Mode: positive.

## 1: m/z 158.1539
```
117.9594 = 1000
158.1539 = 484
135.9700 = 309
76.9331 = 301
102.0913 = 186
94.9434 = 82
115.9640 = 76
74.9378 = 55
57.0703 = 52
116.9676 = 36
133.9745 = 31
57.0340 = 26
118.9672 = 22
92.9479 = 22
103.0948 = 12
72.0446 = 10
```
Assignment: Ion formula probably C9H20NO+. Some main peaks are unassigned, so the spectrum may be mixed. Retention time: 511 s.

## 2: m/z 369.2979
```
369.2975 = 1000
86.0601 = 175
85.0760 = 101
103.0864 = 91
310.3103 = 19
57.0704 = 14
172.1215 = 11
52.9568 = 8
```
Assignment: Ion formula C20H42NaO4+; adduct and structure open. This ion alone may not settle the call. Retention time: 511 s.

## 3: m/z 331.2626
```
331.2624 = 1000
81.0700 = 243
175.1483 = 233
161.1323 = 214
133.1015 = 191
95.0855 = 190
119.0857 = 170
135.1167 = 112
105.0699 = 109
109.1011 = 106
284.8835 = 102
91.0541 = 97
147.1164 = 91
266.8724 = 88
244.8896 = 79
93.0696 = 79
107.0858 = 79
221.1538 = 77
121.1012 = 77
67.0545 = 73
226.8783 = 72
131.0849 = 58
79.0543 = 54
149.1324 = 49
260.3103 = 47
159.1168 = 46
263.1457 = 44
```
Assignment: Tentatively the lipid FA 22:4;O (C22H36O3, [M+H-H2O]+). Estimated probability 0.79. Retention time: 512 s.
Annotated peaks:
  m/z 67.0545 C5H7+
  m/z 79.0543 C6H7+
  m/z 81.0700 C6H9+
  m/z 91.0541 C7H7+
  m/z 93.0696 C7H9+
  m/z 95.0855 C7H11+
  m/z 105.0699 C8H9+
  m/z 107.0858 C8H11+
  m/z 109.1011 C8H13+
  m/z 119.0857 C9H11+
  m/z 121.1012 C9H13+
  m/z 131.0849 C10H11+
  m/z 133.1015 C10H13+
  m/z 135.1167 C10H15+
  m/z 147.1164 C11H15+
  m/z 149.1324 C11H17+
  m/z 159.1168 C12H15+
  m/z 161.1323 C12H17+
  m/z 175.1483 C13H19+
  m/z 221.1538 C14H21O2+
  m/z 331.2624 C22H35O2+ precursor

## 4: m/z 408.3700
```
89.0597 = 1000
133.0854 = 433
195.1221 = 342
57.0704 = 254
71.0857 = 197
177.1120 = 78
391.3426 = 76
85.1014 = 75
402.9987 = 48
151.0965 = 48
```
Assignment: Tentatively 2-[2-[2-(2-tetradecoxyethoxy)ethoxy]ethoxy]ethanol, CCCCCCCCCCCCCCOCCOCCOCCOCCO or a related isomer (C22H46O5, [M+NH4]+). Class: Organooxygen compounds. Estimated probability 0.69. Retention time: 513 s.
Possible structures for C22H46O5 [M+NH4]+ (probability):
  2-[2-[2-(2-tetradecoxyethoxy)ethoxy]ethoxy]ethanol, CCCCCCCCCCCCCCOCCOCCOCCOCCO (69%)
  other (31%)
Annotated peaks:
  m/z 57.0704 C4H9+
  m/z 71.0857 C5H11+
  m/z 85.1014 C6H13+
  m/z 151.0965 C6H15O4+
  m/z 195.1221 C8H19O5+
  m/z 391.3426 C22H47O5+ (NH3 lost)

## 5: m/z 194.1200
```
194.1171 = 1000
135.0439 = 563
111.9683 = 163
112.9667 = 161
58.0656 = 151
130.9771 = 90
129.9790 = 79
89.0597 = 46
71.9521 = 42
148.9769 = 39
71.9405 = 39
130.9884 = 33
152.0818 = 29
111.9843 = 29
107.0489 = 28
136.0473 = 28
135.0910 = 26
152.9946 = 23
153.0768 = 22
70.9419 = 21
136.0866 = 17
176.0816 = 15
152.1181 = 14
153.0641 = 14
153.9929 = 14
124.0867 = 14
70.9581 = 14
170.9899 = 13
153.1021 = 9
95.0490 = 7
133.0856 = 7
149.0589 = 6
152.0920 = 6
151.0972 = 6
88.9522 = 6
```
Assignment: Ion C11H16NO2+, likely [M+H]+ of C11H15NO2; structure open. Estimated probability 0.83. Retention time: 514 s.
Annotated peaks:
  m/z 58.0656 C3H8N+
  m/z 107.0489 C7H7O+ (C4H9NO lost)
  m/z 135.0439 C8H7O2+ (C3H9N lost)
  m/z 194.1171 C11H16NO2+ precursor

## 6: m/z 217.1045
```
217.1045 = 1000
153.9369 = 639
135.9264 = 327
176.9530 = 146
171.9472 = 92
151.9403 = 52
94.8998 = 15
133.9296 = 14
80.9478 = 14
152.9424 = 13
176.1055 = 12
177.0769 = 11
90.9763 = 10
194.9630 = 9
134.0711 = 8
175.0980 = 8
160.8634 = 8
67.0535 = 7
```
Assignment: Likely inorganic or metal-containing ion. Estimated probability 0.80. Retention time: 515 s.

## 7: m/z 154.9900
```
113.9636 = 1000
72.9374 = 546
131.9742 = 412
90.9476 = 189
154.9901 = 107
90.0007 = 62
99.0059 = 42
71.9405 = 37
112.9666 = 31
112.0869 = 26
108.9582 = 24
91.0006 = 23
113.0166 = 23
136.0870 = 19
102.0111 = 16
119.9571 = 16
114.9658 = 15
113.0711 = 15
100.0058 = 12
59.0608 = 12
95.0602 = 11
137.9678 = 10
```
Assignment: Likely inorganic or metal-containing ion. Estimated probability 0.80. Retention time: 516 s.

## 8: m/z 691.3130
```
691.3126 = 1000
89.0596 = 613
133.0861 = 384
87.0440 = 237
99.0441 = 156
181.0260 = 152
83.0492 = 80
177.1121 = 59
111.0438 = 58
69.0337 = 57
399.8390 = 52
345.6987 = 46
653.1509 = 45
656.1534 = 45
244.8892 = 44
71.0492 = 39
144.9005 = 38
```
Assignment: Ion C34H54NaO9P2+, likely [M+Na]+ of C34H54O9P2; structure open. This ion alone may not settle the call. Estimated probability 0.79. Retention time: 517 s.
Annotated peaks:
  m/z 69.0337 C4H5O+
  m/z 71.0492 C4H7O+
  m/z 83.0492 C5H7O+
  m/z 87.0440 C4H7O2+
  m/z 99.0441 C5H7O2+
  m/z 111.0438 C6H7O2+
  m/z 691.3126 C34H54NaO9P2+ precursor

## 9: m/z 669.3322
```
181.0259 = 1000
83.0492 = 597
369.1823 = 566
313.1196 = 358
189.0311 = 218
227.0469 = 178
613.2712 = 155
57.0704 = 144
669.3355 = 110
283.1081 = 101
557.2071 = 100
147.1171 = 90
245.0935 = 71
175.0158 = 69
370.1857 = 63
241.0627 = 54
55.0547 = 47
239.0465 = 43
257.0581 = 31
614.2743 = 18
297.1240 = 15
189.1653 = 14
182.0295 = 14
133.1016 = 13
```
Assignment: Ion C34H55O9P2+, likely [M+H]+ of C34H54O9P2; structure open. Estimated probability 0.84. Retention time: 517 s.
Possible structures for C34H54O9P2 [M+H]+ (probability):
  COP(=O)(OCC1(CO)COP(=O)(Oc2ccc(C(C)(C)C)cc2C(C)(C)C)OC1)Oc1ccc(C(C)(C)C)cc1C(C)(C)C (in silico) (19%)
  other (81%)
Annotated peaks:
  m/z 55.0547 C4H7+
  m/z 57.0704 C4H9+
  m/z 83.0492 C5H7O+
  m/z 147.1171 C11H15+
  m/z 175.0158 C6H8O4P+
  m/z 181.0259 C5H10O5P+
  m/z 189.0311 C7H10O4P+
  m/z 227.0469 C10H12O4P+
  m/z 239.0465 C11H12O4P+
  m/z 241.0627 C11H14O4P+
  m/z 245.0935 C11H18O4P+
  m/z 283.1081 C14H20O4P+
  m/z 313.1196 C15H22O5P+
  m/z 369.1823 C19H30O5P+
  m/z 557.2071 C26H39O9P2+
  m/z 613.2712 C30H47O9P2+ (C4H8 lost)
  m/z 669.3355 C34H55O9P2+ precursor

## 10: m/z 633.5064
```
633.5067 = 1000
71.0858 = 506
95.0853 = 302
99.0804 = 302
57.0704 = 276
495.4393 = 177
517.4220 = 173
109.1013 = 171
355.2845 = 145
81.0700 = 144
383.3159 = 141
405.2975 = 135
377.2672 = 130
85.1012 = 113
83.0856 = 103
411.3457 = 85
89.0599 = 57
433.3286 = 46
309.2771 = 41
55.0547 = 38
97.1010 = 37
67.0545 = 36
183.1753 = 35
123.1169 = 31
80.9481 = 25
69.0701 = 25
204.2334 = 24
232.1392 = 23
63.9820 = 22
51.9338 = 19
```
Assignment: Ion C37H70NaO6+, likely [M+Na]+ of C37H70O6; structure open. Class: Glycerolipids. Estimated probability 1.00. Retention time: 518 s.
Annotated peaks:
  m/z 55.0547 C4H7+
  m/z 57.0704 C4H9+
  m/z 67.0545 C5H7+
  m/z 69.0701 C5H9+
  m/z 71.0858 C5H11+
  m/z 81.0700 C6H9+
  m/z 83.0856 C6H11+
  m/z 85.1012 C6H13+
  m/z 95.0853 C7H11+
  m/z 97.1010 C7H13+
  m/z 99.0804 C6H11O+
  m/z 109.1013 C8H13+
  m/z 123.1169 C9H15+
  m/z 309.2771 C18H38NaO2+
  m/z 355.2845 C21H39O4+
  m/z 377.2672 C21H38NaO4+
  m/z 383.3159 C23H43O4+
  m/z 405.2975 C23H42NaO4+
  m/z 433.3286 C25H46NaO4+
  m/z 517.4220 C31H58NaO4+
  m/z 633.5067 C37H70NaO6+ precursor

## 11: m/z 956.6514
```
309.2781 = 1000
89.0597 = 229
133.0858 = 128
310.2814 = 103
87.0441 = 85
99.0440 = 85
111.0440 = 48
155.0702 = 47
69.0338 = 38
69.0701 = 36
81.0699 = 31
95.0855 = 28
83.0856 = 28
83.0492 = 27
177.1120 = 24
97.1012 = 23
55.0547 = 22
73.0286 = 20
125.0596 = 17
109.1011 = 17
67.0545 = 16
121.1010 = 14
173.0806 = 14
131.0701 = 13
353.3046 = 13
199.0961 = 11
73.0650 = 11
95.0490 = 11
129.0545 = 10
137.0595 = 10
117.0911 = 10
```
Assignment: Ion formula probably C48H94NO17+. Estimated probability 0.66. Retention time: 519 s.
Annotated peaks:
  m/z 87.0441 C4H7O2+
  m/z 89.0597 C4H9O2+
  m/z 99.0440 C5H7O2+
  m/z 111.0440 C6H7O2+
  m/z 133.0858 C6H13O3+
  m/z 155.0702 C8H11O3+
  m/z 309.2781 C20H37O2+

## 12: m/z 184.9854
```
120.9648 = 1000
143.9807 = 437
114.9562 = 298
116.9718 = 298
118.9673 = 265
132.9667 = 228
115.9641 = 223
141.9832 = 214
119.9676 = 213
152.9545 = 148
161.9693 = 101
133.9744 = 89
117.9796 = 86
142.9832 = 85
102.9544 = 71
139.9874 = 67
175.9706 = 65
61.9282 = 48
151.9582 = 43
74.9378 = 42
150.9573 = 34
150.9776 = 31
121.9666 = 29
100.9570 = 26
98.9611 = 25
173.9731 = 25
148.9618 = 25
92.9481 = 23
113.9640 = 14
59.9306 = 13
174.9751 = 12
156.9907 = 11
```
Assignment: Likely inorganic or metal-containing ion. Estimated probability 0.80. Retention time: 520 s.

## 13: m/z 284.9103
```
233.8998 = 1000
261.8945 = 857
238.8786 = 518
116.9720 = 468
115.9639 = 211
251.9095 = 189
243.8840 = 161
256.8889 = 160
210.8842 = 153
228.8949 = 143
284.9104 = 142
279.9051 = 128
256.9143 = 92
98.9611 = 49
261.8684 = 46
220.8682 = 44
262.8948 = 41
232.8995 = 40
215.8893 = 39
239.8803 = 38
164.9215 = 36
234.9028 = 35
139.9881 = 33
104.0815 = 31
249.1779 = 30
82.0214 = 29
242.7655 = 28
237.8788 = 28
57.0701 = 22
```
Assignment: Likely inorganic or metal-containing ion. Estimated probability 0.80. Retention time: 521 s.

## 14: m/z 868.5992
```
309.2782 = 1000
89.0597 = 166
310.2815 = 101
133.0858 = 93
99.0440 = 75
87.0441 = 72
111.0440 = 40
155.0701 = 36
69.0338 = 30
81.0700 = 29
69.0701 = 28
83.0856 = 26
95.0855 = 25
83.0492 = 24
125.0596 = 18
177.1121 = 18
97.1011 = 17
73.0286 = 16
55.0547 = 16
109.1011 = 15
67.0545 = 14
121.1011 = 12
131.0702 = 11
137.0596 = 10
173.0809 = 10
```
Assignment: Ion formula probably C44H86NO15+. Estimated probability 0.64. Retention time: 521 s.
Annotated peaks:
  m/z 87.0441 C4H7O2+
  m/z 89.0597 C4H9O2+
  m/z 99.0440 C5H7O2+
  m/z 133.0858 C6H13O3+
  m/z 309.2782 C20H37O2+

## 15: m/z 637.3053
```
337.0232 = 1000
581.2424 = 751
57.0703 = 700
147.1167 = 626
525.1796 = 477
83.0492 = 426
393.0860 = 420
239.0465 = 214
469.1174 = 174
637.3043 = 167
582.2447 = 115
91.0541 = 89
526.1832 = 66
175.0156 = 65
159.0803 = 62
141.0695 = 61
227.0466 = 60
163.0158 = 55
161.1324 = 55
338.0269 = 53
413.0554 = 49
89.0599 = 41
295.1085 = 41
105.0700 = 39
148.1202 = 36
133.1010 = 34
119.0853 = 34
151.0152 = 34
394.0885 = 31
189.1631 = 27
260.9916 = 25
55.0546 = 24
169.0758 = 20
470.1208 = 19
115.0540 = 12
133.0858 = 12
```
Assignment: Ion formula probably C33H51O8P2+. Estimated probability 0.66. Retention time: 522 s.
Possible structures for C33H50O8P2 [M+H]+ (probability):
  CC(C)(C)c1ccc(OP2(=O)OCC3(CO2)COP(=O)(Oc2ccc(C(C)(C)C)cc2C(C)(C)C)OC3)c(C(C)(C)C)c1 (49%)
  other (51%)
Annotated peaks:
  m/z 57.0703 C4H9+
  m/z 83.0492 C5H7O+
  m/z 91.0541 C7H7+
  m/z 141.0695 C11H9+
  m/z 147.1167 C11H15+
  m/z 159.0803 C11H11O+
  m/z 161.1324 C12H17+
  m/z 163.0158 C5H8O4P+
  m/z 175.0156 C6H8O4P+
  m/z 227.0466 C10H12O4P+
  m/z 239.0465 C11H12O4P+
  m/z 295.1085 C15H20O4P+
  m/z 337.0232 C11H15O8P2+
  m/z 393.0860 C15H23O8P2+
  m/z 413.0554 C17H19O8P2+
  m/z 469.1174 C21H27O8P2+
  m/z 525.1796 C25H35O8P2+
  m/z 581.2424 C29H43O8P2+ (C4H8 lost)
  m/z 637.3043 C33H51O8P2+ precursor

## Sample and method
Source given for the study: food fermentation metagenome
Acquired on: Q Exactive
Preparation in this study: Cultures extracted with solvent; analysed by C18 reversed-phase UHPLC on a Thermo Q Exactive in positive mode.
Treatment: monoculture
Method: C18 RP-UHPLC positive, Q Exactive
Project: cheese cultures - Jan 2018
Keywords: cheese, bacteria, fungi, untargeted
